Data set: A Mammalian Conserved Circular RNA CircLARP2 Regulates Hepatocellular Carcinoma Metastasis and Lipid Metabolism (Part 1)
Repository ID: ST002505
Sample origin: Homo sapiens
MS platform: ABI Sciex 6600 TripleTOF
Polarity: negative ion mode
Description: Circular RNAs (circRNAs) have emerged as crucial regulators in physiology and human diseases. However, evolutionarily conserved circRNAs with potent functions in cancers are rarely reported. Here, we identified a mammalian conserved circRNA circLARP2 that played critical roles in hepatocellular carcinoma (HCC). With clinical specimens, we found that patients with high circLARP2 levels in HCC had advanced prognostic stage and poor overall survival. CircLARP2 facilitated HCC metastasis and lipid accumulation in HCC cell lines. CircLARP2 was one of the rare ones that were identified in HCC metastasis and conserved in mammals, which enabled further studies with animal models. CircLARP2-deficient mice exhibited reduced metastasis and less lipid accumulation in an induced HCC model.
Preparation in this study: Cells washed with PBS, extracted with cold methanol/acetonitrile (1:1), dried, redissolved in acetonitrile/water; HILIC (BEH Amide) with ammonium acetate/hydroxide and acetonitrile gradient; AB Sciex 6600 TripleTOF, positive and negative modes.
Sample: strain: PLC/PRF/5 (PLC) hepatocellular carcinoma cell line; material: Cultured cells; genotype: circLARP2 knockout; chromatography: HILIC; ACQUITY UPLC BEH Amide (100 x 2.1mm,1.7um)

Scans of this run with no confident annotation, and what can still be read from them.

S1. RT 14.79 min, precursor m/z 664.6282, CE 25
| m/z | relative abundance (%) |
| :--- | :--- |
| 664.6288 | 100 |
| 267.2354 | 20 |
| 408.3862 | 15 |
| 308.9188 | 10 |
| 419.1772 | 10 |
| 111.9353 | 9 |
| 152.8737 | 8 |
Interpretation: Ion formula probably C42H82NO4-. A better scan would help confirm this.

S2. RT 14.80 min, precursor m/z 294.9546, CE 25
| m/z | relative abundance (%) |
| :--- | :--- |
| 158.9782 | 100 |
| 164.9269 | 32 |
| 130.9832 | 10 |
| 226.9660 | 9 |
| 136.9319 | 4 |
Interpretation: Likely inorganic or metal-containing ion.

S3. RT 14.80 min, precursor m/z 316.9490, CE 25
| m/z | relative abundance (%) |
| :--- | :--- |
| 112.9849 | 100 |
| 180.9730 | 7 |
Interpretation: Likely inorganic or metal-containing ion.

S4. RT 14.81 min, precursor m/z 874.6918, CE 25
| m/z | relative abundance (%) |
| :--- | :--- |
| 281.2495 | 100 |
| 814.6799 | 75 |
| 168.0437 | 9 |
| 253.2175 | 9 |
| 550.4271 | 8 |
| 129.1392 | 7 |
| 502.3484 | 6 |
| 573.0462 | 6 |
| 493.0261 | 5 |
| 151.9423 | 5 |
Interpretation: Tentatively the lipid PC O-40:1 (C48H96NO7P, [M+HCOO]-).
Assigned peaks: 168.0437 = C4H11NO4P-; 253.2175 = C16H29O2-; 281.2495 = C18H33O2-; 550.4271 = C29H61NO6P-

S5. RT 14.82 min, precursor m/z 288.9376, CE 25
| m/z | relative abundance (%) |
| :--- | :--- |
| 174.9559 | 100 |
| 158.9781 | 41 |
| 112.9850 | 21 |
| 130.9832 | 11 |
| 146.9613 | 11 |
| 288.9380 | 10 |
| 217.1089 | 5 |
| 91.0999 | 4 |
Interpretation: Likely inorganic or metal-containing ion.

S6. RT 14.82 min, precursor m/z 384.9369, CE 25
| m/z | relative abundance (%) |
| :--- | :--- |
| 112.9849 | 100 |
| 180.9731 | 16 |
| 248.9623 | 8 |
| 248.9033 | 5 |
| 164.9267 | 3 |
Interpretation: Likely salt cluster ion: C6O6F9Na2-.

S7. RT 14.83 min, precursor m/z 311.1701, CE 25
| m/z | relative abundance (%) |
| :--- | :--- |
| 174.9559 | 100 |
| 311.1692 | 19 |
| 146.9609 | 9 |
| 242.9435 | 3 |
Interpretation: Ion formula probably C17H27O3S-. This spectrum alone may not be enough to confirm it. Much of the strong signal is not assigned to this ion. The spectrum may be mixed.

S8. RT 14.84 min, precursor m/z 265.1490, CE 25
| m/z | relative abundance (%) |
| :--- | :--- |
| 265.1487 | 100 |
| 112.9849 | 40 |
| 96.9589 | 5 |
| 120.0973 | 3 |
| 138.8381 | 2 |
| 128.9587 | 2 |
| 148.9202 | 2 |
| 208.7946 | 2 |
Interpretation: Ion formula probably C12H25O4S-. A better scan would help confirm this.

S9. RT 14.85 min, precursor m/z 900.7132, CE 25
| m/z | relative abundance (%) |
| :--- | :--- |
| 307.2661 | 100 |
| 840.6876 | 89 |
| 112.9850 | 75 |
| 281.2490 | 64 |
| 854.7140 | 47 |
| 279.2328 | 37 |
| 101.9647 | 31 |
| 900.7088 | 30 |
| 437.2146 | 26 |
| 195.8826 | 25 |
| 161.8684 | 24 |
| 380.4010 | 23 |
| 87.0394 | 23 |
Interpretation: Likely the lipid PC O-42:2 (C50H98NO7P, [M+HCOO]-). A better scan would help confirm this.
Assigned peaks: 279.2328 = C18H31O2-; 281.2490 = C18H33O2-; 307.2661 = C20H35O2-; 840.6876 = C49H95NO7P-; 900.7088 = precursor

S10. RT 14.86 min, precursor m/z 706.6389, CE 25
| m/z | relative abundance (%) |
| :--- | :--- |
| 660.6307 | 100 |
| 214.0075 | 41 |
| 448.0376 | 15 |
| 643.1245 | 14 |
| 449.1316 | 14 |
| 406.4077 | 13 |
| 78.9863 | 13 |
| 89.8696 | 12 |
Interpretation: Ion formula probably C44H84NO5-.
Assigned peaks: 406.4077 = C27H52NO-; 660.6307 = C43H82NO3-

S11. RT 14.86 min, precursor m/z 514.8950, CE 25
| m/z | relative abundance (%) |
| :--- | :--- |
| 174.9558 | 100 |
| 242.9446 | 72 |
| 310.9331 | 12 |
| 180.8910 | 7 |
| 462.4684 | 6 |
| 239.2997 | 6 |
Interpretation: Likely inorganic or metal-containing ion.

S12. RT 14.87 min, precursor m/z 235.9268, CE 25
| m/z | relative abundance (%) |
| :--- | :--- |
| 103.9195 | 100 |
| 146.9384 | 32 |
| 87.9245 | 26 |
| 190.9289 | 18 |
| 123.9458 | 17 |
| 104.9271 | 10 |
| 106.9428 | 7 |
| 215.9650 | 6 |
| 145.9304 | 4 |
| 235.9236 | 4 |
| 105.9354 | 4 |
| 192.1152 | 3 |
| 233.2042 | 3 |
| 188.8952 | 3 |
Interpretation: Likely inorganic or metal-containing ion.

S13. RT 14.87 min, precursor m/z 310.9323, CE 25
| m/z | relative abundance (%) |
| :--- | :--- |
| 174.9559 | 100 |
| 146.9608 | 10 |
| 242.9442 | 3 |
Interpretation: Likely inorganic or metal-containing ion.

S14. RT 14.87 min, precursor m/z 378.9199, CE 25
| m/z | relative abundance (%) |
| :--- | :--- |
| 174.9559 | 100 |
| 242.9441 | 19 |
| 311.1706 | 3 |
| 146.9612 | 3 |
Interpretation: Likely inorganic or metal-containing ion.

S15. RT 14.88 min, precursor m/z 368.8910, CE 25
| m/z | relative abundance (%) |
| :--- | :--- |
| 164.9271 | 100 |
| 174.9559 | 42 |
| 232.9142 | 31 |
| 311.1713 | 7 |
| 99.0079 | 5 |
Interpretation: Likely inorganic or metal-containing ion.
